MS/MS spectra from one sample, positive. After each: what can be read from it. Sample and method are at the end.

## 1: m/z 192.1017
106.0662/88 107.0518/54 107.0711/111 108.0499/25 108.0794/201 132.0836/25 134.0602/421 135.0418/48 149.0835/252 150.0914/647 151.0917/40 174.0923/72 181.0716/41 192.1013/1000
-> Ion formula C11H14NO2+; adduct and structure open. A better scan would help confirm this. Confidence 0.93. RT = 2.8 min.
Peaks: 106.0662: C7H8N+ loss of C4H6O2; 134.0602: C8H8NO+ loss of C3H6O; 149.0835: C9H11NO+•; 150.0914: C9H12NO+ loss of C2H2O; 174.0923: C11H12NO+ loss of H2O; 192.1013: C11H14NO2+ precursor

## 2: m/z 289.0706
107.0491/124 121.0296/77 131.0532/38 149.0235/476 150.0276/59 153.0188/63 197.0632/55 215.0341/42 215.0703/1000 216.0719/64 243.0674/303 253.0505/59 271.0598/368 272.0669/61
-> [M+H]+ of C15H12O6, probably Dihydrokaempferol, O=C1c2c(O)cc(O)cc2OC(c2ccc(O)cc2)C1O. Class: Flavonoids. Confidence 0.72. RT = 3.1 min.
Ranked candidates for C15H12O6 [M+H]+: 0.72 Dihydrokaempferol, O=C1c2c(O)cc(O)cc2OC(c2ccc(O)cc2)C1O; 0.28 something else
Peaks: 107.0491: C7H7O+; 121.0296: C7H5O2+; 149.0235: C8H5O3+; 153.0188: C7H5O4+; 215.0341: C12H7O4+ loss of C3H6O2; 215.0703: C13H11O3+ loss of C2H2O3; 253.0505: C15H9O4+ loss of 2 H2O; 271.0598: C15H11O5+ loss of H2O

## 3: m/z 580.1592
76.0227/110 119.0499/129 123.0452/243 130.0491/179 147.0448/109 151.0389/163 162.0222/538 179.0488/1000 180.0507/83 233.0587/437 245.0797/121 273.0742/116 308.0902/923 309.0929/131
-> Best ion formula, uncertain: C25H30N3O11S+. Class: Carboxylic acids and derivatives. Confidence 0.62. RT = 3.2 min.
Peaks: 119.0499: C8H7O+; 123.0452: C7H7O2+; 130.0491: C5H8NO3+; 147.0448: C9H7O2+; 151.0389: C8H7O3+; 162.0222: C5H8NO3S+; 273.0742: C19H13S+; 308.0902: C15H16O7+•

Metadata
Source given for the study: food metagenome
Instrument: maXis
Run details: food type: Radish_raw; method: C18 RP-UHPLC, positive mode, Bruker maXis Impact; material: radish with peel; extract: ethanol; setting: food
Dataset: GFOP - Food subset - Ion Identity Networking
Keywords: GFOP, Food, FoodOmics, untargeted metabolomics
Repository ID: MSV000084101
